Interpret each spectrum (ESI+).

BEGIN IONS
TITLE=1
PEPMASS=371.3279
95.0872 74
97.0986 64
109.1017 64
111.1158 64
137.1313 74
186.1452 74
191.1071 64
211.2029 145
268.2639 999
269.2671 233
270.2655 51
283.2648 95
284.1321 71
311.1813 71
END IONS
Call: Composition C21H43N2O3+; not identified further. A better scan would help confirm this. RT 1680 s.
Fragment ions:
109.1017 C8H13+
191.1071 C12H15O2+ (loss of C9H28N2O)
268.2639 C17H34NO+ (loss of C4H9NO2)

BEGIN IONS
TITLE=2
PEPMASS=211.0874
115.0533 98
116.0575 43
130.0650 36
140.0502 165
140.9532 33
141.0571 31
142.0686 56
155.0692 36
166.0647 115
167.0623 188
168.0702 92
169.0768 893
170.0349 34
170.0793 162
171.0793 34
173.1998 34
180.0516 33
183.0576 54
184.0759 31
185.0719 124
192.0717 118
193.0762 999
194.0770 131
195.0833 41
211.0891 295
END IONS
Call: Likely formula C13H10N2O ([M+H]+, ion C13H11N2O+). A better scan would help confirm this. RT 1681 s.
Ranked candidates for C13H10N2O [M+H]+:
1-acetyl beta carboline, CC(=O)c1nccc2c1[nH]c1ccccc12: 0.23
other: 0.77
Fragment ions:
140.0502 C10H6N+ (loss of C3H5NO)
166.0647 C12H8N+ (loss of CH3NO)
169.0768 C11H9N2+ (loss of C2H2O)
185.0719 C11H9N2O+ (loss of C2H2)
193.0762 C13H9N2+ (loss of H2O)
211.0891 precursor

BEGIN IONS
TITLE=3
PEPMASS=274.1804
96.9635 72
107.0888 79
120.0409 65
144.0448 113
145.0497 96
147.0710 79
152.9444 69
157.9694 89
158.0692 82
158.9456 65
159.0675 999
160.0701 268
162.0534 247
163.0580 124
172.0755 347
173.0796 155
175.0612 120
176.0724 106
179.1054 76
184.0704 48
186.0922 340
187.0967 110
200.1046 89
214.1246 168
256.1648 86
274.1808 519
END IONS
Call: Candidate ion formulas, none certain: C17H24NO2+ 0.39. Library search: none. RT 1687 s.

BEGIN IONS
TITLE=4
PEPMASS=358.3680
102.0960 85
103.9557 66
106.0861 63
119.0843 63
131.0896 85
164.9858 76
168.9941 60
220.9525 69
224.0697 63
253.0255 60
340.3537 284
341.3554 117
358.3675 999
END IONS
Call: Composition C22H48NO2+; not identified further. A better scan would help confirm this. RT 1704 s.

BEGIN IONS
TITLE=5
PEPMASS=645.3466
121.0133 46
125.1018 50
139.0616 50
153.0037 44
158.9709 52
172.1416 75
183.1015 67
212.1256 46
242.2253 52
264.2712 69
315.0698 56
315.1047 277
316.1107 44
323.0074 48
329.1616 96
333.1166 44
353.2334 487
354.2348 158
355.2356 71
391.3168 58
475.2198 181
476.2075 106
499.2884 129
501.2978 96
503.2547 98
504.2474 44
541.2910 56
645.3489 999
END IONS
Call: Likely formula C30H54O13 ([M+Na]+, ion C30H54NaO13+). RT 1823 s.
Ranked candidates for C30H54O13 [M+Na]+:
CCCCCCCC(CC(=O)O)OC(=O)CC(CCCCC)OC1OC(C)C(O)C(O)C1OC1OC(C)C(O)C(O)C1O: 0.39
CCCCCCCC(CC(=O)OC(CCCCC)CC(=O)O)OC1OC(C)C(O)C(O)C1OC1OC(C)C(O)C(O)C1O: 0.05
other: 0.56
Fragment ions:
121.0133 C3H5O5+
153.0037 C3H5O7+
183.1015 C10H15O3+
315.0698 C11H16NaO9+
315.1047 C12H20NaO8+
333.1166 C12H22NaO9+
353.2334 C20H33O5+
475.2198 C22H35O11+ (loss of C8H19NaO2)
499.2884 C24H44NaO9+ (loss of C6H10O4)
645.3489 precursor

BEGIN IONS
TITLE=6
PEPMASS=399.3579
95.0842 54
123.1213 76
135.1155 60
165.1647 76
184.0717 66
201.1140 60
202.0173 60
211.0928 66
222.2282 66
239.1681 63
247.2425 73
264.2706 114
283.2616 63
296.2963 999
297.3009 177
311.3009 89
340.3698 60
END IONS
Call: Ion formula probably C23H47N2O3+. RT 1880 s.
Ranked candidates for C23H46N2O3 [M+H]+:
pendecamaine, CCCCCCCCCCCCCCCC(=O)NCCC[N+](C)(C)CC(=O)[O-]: 0.39
other: 0.61
Fragment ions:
165.1647 C12H21+
296.2963 C19H38NO+ (loss of C4H9NO2)

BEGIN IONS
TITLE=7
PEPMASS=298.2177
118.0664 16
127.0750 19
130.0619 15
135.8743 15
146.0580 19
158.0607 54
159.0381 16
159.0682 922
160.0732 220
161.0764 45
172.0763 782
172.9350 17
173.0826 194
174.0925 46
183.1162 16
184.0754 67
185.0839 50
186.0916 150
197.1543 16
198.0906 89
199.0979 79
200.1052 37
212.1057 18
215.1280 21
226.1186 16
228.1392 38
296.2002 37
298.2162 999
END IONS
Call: [M+H]+ of C20H27NO; a weak lead is CCCCCCCCC=CCc1cc(=O)c2ccccc2[nH]1 or something close to it. Class: Quinolines and derivatives. RT 1886 s.
Ranked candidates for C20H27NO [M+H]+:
CCCCCCCCC=CCc1cc(=O)c2ccccc2[nH]1: 0.52
2-[(E)-dec-1-enyl]-1-methylquinolin-4-one, CCCCCCCCC=Cc1cc(=O)c2ccccc2n1C: 0.06
2-octyl-1-prop-1-enylquinolin-4-one, CC=Cn1c(CCCCCCCC)cc(=O)c2ccccc21: 0.04
other: 0.38
Fragment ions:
158.0607 C10H8NO+ (loss of C10H20)
159.0682 C10H9NO+•
172.0763 C11H10NO+ (loss of C9H18)
174.0925 C11H12NO+ (loss of C9H16)
184.0754 C12H10NO+ (loss of C8H18)
186.0916 C12H12NO+ (loss of C8H16)
198.0906 C13H12NO+ (loss of C7H16)
228.1392 C15H18NO+ (loss of C5H10)
298.2162 precursor

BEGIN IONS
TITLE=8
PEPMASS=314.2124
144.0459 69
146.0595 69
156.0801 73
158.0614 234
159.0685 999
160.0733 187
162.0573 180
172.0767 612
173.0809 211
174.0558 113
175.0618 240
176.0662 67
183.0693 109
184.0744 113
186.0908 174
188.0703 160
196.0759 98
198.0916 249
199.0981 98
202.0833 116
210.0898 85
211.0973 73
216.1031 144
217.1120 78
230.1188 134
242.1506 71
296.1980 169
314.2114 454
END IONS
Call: Likely formula C20H27NO2 ([M+H]+, ion C20H28NO2+). A better scan would help confirm this. RT 1890 s.
Ranked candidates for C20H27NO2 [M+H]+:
1-hydroxy-2-[(Z)-undec-4-enyl]quinolin-4-one, CCCCCCC=CCCCc1cc(=O)c2ccccc2n1O: 0.30
other: 0.70
Fragment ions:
146.0595 C9H8NO+ (loss of C11H20O)
156.0801 C11H10N+ (loss of C9H18O2)
159.0685 C10H9NO+•
172.0767 C11H10NO+ (loss of C9H18O)
174.0558 C10H8NO2+ (loss of C10H20)
186.0908 C12H12NO+ (loss of C8H16O)
188.0703 C11H10NO2+ (loss of C9H18)
198.0916 C13H12NO+ (loss of C7H16O)
216.1031 C13H14NO2+ (loss of C7H14)
230.1188 C14H16NO2+ (loss of C6H12)
314.2114 precursor

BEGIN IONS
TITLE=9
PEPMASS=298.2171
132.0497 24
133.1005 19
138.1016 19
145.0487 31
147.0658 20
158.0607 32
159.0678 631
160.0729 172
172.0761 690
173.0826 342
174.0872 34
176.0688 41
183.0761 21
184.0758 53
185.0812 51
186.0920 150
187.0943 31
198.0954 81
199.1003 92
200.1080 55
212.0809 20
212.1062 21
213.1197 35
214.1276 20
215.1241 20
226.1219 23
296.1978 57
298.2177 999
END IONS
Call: [M+H]+ of C20H27NO; a weak lead is CCCCCCCCC=CCc1cc(=O)c2ccccc2[nH]1 or something close to it. RT 1919 s.
Ranked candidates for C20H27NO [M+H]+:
CCCCCCCCC=CCc1cc(=O)c2ccccc2[nH]1: 0.52
2-[(E)-dec-1-enyl]-1-methylquinolin-4-one, CCCCCCCCC=Cc1cc(=O)c2ccccc2n1C: 0.06
2-octyl-1-prop-1-enylquinolin-4-one, CC=Cn1c(CCCCCCCC)cc(=O)c2ccccc21: 0.04
other: 0.38
Fragment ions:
158.0607 C10H8NO+ (loss of C10H20)
159.0678 C10H9NO+•
172.0761 C11H10NO+ (loss of C9H18)
184.0758 C12H10NO+ (loss of C8H18)
186.0920 C12H12NO+ (loss of C8H16)
199.1003 C13H13NO+•
200.1080 C13H14NO+ (loss of C7H14)
298.2177 precursor

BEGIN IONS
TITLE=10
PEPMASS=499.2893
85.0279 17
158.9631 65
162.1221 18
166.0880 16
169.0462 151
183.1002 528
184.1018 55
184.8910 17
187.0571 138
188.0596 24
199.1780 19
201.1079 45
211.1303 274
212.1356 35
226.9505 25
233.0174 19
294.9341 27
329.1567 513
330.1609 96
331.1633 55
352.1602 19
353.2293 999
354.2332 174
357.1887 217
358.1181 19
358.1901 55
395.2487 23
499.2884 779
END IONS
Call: [M+Na]+ of C24H44O9; a weak lead is CCCCCCCC(CC(=O)O)OC(=O)CC(CCCCC)OC1OC(C)C(O)C(O)C1O or something close to it. RT 2001 s.
Ranked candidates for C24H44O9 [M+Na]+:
CCCCCCCC(CC(=O)O)OC(=O)CC(CCCCC)OC1OC(C)C(O)C(O)C1O: 0.14
CCCCCCCC(CC(=O)OC(CCCCC)CC(=O)O)OC1OC(C)C(O)C(O)C1O (in silico): 0.05
other: 0.81
Fragment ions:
183.1002 C8H16NaO3+
187.0571 C6H12NaO5+
211.1303 C10H20NaO3+
329.1567 C14H26NaO7+ (loss of C10H18O2)
353.2293 C18H34NaO5+ (loss of C6H10O4)
357.1887 C16H30NaO7+ (loss of C8H14O2)
499.2884 precursor

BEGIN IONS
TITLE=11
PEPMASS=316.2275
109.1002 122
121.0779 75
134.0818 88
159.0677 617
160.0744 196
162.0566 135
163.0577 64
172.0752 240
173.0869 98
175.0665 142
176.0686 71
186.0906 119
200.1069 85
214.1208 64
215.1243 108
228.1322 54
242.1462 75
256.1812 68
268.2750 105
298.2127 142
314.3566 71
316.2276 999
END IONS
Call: Ion formula probably C20H30NO2+. Another ion of the same compound would help confirm this. RT 2020 s.

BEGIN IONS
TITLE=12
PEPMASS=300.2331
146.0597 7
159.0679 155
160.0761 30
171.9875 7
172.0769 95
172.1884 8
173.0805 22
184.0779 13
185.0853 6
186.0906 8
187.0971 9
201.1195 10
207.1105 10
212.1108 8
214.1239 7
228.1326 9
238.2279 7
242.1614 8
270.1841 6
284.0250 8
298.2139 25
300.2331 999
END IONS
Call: Likely formula C20H29NO ([M+H]+, ion C20H30NO+). A better scan would help confirm this. RT 2029 s.
Ranked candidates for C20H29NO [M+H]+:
2-Undecyl-4(1H)-quinolinone, CCCCCCCCCCCc1cc(=O)c2ccccc2[nH]1: 0.40
other: 0.60
Fragment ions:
146.0597 C9H8NO+ (loss of C11H22)
159.0679 C10H9NO+•
160.0761 C10H10NO+ (loss of C10H20)
172.0769 C11H10NO+ (loss of C9H20)
186.0906 C12H12NO+ (loss of C8H18)
214.1239 C14H16NO+ (loss of C6H14)
300.2331 precursor

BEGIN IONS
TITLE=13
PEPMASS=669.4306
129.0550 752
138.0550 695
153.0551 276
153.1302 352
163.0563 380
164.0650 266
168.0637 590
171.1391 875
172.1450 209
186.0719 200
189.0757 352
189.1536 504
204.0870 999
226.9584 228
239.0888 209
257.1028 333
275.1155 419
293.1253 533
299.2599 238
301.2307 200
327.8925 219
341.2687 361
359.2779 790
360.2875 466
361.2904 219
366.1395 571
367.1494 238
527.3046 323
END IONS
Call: Small ions: 153.0551 C8H9O3+, 138.0550 C7H8NO2+, 129.0550 C6H9O3+. Formula: undetermined. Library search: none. RT 2032 s.

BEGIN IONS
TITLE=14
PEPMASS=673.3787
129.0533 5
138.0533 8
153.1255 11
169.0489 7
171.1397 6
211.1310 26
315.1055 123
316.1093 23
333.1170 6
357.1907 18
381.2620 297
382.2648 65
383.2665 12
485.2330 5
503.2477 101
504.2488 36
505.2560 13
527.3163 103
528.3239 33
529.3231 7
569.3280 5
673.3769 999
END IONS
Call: [M+Na]+ of C32H58O13; a weak lead is Rha-Rha-C10-C10, CCCCCCCC(CC(=O)O)OC(=O)CC(CCCCCCC)OC1OC(C)C(O)C(O)C1OC1OC(C)C(O)C(O)C1O or something close to it. RT 2035 s.
Ranked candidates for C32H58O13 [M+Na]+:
Rha-Rha-C10-C10, CCCCCCCC(CC(=O)O)OC(=O)CC(CCCCCCC)OC1OC(C)C(O)C(O)C1OC1OC(C)C(O)C(O)C1O: 0.67
CCCCCCCC(CC(=O)O)OC(=O)CC(CCCCCCC)OC1OC(C)C(O)C(OC2OC(C)C(O)C(O)C2O)C1O: 0.06
CCCCCCCC(CC(=O)O)OC(=O)CC(CCCCCCC)OC1(OC2OC(C)C(O)C(O)C2O)COC(C)C(O)C1O: 0.05
CCCCCC(C)C(CC(=O)O)OC(=O)CC(OC1OC(C)C(O)C(O)C1OC1OC(C)C(O)C(O)C1O)C(C)CCCCC: 0.04
other: 0.18
Fragment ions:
211.1310 C10H20NaO3+
315.1055 C12H20NaO8+
357.1907 C18H29O7+
381.2620 C20H38NaO5+
673.3769 precursor

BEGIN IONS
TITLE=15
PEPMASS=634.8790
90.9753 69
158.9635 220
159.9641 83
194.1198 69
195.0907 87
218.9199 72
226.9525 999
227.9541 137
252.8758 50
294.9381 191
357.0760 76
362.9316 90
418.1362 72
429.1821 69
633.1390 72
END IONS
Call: Likely inorganic or metal-containing ion. RT 2123 s.

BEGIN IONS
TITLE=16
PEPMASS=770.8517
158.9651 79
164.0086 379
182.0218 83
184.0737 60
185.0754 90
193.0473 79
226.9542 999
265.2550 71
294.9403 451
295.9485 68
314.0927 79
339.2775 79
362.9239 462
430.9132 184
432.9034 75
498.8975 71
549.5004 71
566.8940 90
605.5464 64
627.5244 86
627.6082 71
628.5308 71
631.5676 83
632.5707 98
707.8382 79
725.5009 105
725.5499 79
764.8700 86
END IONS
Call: Probably not a sample metabolite as such: salt cluster ion, C11H7O18F6Na10+. A better scan would help confirm this. RT 2145 s.

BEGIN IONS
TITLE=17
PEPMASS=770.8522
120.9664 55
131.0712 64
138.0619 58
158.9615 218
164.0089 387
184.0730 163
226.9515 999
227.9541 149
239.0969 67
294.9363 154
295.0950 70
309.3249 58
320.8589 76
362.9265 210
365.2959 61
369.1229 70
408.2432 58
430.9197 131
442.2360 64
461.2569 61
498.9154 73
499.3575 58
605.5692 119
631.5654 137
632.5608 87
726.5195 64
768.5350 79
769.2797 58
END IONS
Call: Probably not a sample metabolite as such: salt cluster ion, C11H7O18F6Na10+. A better scan would help confirm this. RT 2167 s.

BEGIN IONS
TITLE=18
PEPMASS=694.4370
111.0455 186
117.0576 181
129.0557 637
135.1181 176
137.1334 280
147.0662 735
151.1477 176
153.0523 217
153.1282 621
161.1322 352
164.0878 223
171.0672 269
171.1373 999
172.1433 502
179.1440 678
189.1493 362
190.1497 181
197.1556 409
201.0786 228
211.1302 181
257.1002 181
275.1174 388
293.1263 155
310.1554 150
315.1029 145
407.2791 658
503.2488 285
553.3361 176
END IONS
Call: Composition C34H64NO13+; not identified further. A better scan would help confirm this. RT 2178 s.
Fragment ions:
129.0557 C6H9O3+
137.1334 C10H17+
147.0662 C6H11O4+
151.1477 C11H19+
153.1282 C10H17O+
161.1322 C12H17+
171.0672 C11H9NO+•
171.1373 C10H19O2+
179.1440 C12H19O+
189.1493 C10H21O3+
201.0786 C12H11NO2+•
293.1263 C15H19NO5+•
315.1029 C21H15O3+

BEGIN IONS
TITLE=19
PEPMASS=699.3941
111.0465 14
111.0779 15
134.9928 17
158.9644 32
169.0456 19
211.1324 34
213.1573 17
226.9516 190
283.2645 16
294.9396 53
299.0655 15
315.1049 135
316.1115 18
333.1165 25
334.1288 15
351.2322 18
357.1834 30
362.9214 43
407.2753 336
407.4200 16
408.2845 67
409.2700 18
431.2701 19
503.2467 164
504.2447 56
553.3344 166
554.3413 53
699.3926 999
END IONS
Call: Likely formula C34H60O13 ([M+Na]+, ion C34H60NaO13+). RT 2182 s.

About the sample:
Sample origin: Pseudomonas aeruginosa
Acquired on: maXis
Preparation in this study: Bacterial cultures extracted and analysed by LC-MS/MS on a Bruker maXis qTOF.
Genotype: phzF2 transposon insertion mutant
Strain: PAO1 phzF2 transposon mutant
Data set: Paeruginosa PAO1 - PhzF2 metabolomics
